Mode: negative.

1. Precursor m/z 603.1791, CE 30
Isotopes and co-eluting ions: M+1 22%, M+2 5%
59.0139 34.1 <C2H3O2->, 71.0141 40.3 <C3H3O2->, 73.0295 35.0 <C3H5O2->, 83.0138 8.9 <C4H3O2->, 89.0244 92.2 <C3H5O3->, 97.0295 14.6 <C5H5O2->, 101.0245 88.4 <C4H5O3->, 108.9333 7.3, 113.0244 28.0 <C5H5O3->, 119.0354 40.4 <C4H7O4->, 131.0346 11.8 <C5H7O4->, 143.0352 14.4 <C6H7O4->, 161.0456 100.0 <C6H9O5->, 179.0562 68.0 <C6H11O6->, 221.0672 54.3 <C8H13O7->, 279.0732 15.1, 281.0892 13.9, 310.1154 9.8, 363.4333 8.7, 383.1203 46.9 <C14H23O12->, 441.1252 42.8 <C16H25O14->, 543.1565 15.8 <C20H31O17- (loss of C2H4O2)>, 603.1798 69.5 <C22H35O19- (precursor)>
ID: Ion formula probably C22H35O19-. It comes off at 1.6 min.

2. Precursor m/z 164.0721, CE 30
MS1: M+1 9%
69.9784 6.1, 72.0092 33.9 <C2H2NO2- (loss of C7H8)>, 75.0091 4.4, 121.0293 5.7 <C7H5O2- (loss of C2H5N)>, 147.0453 100.0 <C9H7O2- (loss of NH3)>, 164.0720 63.2 <C9H10NO2- (precursor)>
ID: Likely Phenylalanine, NC(Cc1ccccc1)C(=O)O or a close isomer (C9H11NO2, [M-H]-). It comes off at 1.7 min.
Candidates for C9H11NO2 [M-H]-, with the chance of each: Phenylalanine, NC(Cc1ccccc1)C(=O)O, p=0.45; something else, p=0.55

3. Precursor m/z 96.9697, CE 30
78.9591 100.0 <CClO2- (loss of H2O)>, 96.9696 15.3 <CH2ClO3- (precursor)>
ID: Ion formula probably CH2ClO3-. This scan alone may not settle the call. It comes off at 1.8 min.
Candidates for CH3ClO3 [M-H]-, with the chance of each: chloromethanetriol, OC(O)(O)Cl, p=0.21; something else, p=0.79

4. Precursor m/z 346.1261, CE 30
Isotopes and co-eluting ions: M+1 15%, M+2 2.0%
61.9882 5.0, 96.0093 5.9 <C4H2NO2->, 109.0168 32.6 <C5H3NO2-•>, 113.0356 67.0 <C4H5N2O2->, 114.0197 12.6 <C4H4NO3->, 116.0717 29.1 <C5H10NO2->, 116.9973 4.4, 126.0921 21.2 <C7H12NO->, 131.0462 81.0 <C4H7N2O3->, 152.0715 10.9 <C8H10NO2->, 170.0832 10.5, 196.0617 100.0 <C9H10NO4->, 214.0719 27.4 <C9H12NO5->, 310.1042 25.0 <C13H16N3O6- (loss of 2 H2O)>, 328.1151 52.7 <C13H18N3O7- (loss of H2O)>, 328.1503 8.5, 346.1260 7.9 <C13H20N3O8- (precursor)>
ID: [M-H]- of C13H21N3O8; a weak lead is Asp-Asp-Val, CC(C)C(NC(=O)C(CC(=O)O)NC(=O)C(N)CC(=O)O)C(=O)O or something close to it. It comes off at 1.8 min.
Candidates for C13H21N3O8 [M-H]-, with the chance of each: Asp-Asp-Val, CC(C)C(NC(=O)C(CC(=O)O)NC(=O)C(N)CC(=O)O)C(=O)O, p=0.43; something else, p=0.57

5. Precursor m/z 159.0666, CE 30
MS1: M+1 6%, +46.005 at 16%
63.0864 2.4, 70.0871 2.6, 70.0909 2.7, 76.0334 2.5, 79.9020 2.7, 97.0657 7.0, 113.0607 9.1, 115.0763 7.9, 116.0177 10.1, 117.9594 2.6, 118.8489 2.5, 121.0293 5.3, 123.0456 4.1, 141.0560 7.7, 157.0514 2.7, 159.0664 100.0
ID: Ion formula C7H11O4-; adduct and structure open. It comes off at 1.9 min.

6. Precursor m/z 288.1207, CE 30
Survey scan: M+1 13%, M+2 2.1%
83.0251 8.2 <C3H3N2O->, 98.0247 4.1 <C4H4NO2->, 110.0250 4.7 <C5H4NO2->, 112.0404 4.9 <C5H6NO2->, 116.0716 23.4 <C5H10NO2->, 124.0768 10.3 <C7H10NO->, 127.0513 6.6 <C5H7N2O2->, 155.0827 6.4 <C7H11N2O2->, 209.0935 5.9 <C10H13N2O3- (loss of CH5NO3)>, 253.0831 100.0 <C11H13N2O5- (loss of H2O + NH3)>, 270.1095 48.5 <C11H16N3O5- (loss of H2O)>, 288.1204 8.0 <C11H18N3O6- (precursor)>
ID: [M-H]- of C11H19N3O6; a weak lead is Asp-Gly-Val, CC(C)C(NC(=O)CNC(=O)C(N)CC(=O)O)C(=O)O or something close to it. Class: Polypeptides. It comes off at 1.9 min.
Candidates for C11H19N3O6 [M-H]-, with the chance of each: Asp-Gly-Val, CC(C)C(NC(=O)CNC(=O)C(N)CC(=O)O)C(=O)O, p=0.66; something else, p=0.34

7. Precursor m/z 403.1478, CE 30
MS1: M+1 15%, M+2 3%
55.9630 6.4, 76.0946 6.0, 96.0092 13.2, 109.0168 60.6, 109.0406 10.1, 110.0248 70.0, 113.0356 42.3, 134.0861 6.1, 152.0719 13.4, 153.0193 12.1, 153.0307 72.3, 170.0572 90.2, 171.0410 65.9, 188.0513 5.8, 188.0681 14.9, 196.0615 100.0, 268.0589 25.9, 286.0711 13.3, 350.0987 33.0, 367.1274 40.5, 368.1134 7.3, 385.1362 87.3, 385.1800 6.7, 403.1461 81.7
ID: Neutral losses: H2O to 385.1362. Candidate ion formulas, none certain: C15H23N4O9- (score 0.40, explains 88%). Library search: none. It comes off at 2.0 min.

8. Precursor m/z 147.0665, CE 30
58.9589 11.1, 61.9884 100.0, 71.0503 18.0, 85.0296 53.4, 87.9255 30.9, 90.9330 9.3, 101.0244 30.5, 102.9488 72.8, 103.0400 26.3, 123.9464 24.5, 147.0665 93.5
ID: Ion formula C6H11O4-; adduct and structure open. This scan alone may not settle the call. Much of the strong signal is not assigned to this ion. The spectrum may be mixed. It comes off at 2.1 min.

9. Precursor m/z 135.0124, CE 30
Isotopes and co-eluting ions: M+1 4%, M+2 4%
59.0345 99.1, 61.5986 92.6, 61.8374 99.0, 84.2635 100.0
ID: Ion formula probably C4H7O3S-. May be an in-source fragment. Much of the strong signal is not assigned to this ion. It comes off at 2.2 min.

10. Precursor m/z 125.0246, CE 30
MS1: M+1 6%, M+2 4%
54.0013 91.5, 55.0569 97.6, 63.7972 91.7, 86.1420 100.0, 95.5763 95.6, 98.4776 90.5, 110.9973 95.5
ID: Ion formula C6H5O3-; adduct and structure open. Much of the strong signal is not assigned to this ion. It comes off at 2.3 min.

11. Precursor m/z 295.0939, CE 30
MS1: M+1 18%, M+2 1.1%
110.0246 9.0 <C5H4NO2->, 113.0358 39.7 <C4H5N2O2->, 119.0503 9.6 <C8H7O->, 126.0437 13.6 <C5H6N2O2-•>, 127.0514 13.5 <C5H7N2O2->, 163.0404 17.1 <C9H7O3->, 164.0714 4.4 <C9H10NO2->, 172.8391 4.1, 180.0669 56.1 <C9H10NO3->, 191.0826 25.1 <C10H11N2O2->, 215.0817 4.5 <C12H11N2O2- (loss of CH4O4)>, 216.0673 16.2 <C12H10NO3- (loss of CH5NO3)>, 233.0926 20.0 <C12H13N2O3- (loss of CH2O3)>, 260.0563 12.1 <C13H10NO5- (loss of H2O + NH3)>, 277.0833 100.0 <C13H13N2O5- (loss of H2O)>, 278.0873 4.3
ID: Likely Aspartyltyrosine, NC(CC(=O)O)C(=O)NC(Cc1ccc(O)cc1)C(=O)O or a close isomer (C13H16N2O6, [M-H]-). Class: Carboxylic acids and derivatives. It comes off at 2.3 min.
Candidates for C13H16N2O6 [M-H]-, with the chance of each: Aspartyltyrosine, NC(CC(=O)O)C(=O)NC(Cc1ccc(O)cc1)C(=O)O, p=0.74; something else, p=0.26

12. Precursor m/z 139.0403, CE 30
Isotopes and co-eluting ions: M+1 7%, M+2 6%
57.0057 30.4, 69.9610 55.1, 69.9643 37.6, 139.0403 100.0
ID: Ion formula probably C7H7O3-. Much of the strong signal is not assigned to this ion. It comes off at 2.4 min.

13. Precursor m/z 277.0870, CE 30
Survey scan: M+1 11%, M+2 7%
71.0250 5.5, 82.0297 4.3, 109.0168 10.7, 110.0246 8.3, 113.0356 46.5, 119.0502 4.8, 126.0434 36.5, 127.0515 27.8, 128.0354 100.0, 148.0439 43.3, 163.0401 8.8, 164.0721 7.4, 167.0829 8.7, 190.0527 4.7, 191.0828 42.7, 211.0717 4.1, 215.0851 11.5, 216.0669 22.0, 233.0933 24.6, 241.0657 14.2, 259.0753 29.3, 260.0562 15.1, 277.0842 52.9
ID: Neutral losses: H2O to 259.0753, 2 H2O to 241.0657, C5H7NO3 to 148.0439. Candidate ion formulas, none certain: C10H17N2O5S- (score 0.79, explains 79%). Top candidate: [M-H]- of C10H18N2O5S. Assuming C10H17N2O5S-: assigned ions: 259.0753 C10H15N2O4S-, 241.0657 C10H13N2O3S-, 215.0851 C9H15N2O2S-, 211.0717 C9H11N2O4-, 191.0828 C10H11N2O2-, 167.0829 C8H11N2O2-, 164.0721 C9H10NO2-, 163.0401 C9H7O3-, 148.0439 C5H10NO2S-, 128.0354 C5H6NO3-, 127.0515 C5H7N2O2-, 119.0502 C8H7O-, 113.0356 C4H5N2O2-, 110.0246 C5H4NO2-, 82.0297 C4H4NO-, 71.0250 C2H3N2O-. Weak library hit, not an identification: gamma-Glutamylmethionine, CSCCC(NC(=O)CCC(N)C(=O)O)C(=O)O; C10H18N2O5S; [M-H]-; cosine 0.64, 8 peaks. It comes off at 2.4 min.

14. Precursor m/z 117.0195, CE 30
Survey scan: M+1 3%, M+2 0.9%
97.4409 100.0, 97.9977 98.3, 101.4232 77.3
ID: Ion formula C4H5O4-; adduct and structure open. This scan alone may not settle the call. Much of the strong signal is not assigned to this ion. It comes off at 2.5 min.

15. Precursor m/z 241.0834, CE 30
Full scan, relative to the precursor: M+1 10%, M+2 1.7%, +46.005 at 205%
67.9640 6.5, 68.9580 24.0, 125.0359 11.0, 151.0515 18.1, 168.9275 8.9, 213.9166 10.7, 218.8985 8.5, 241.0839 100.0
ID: Ion formula probably C10H13N2O5-. This scan alone may not settle the call. It comes off at 2.5 min.

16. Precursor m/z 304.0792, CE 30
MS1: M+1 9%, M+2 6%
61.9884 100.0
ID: Ion formula probably C10H14N3O8-. It comes off at 2.5 min.

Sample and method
Acquired on: Thermo Scientific Q Exactive Plus
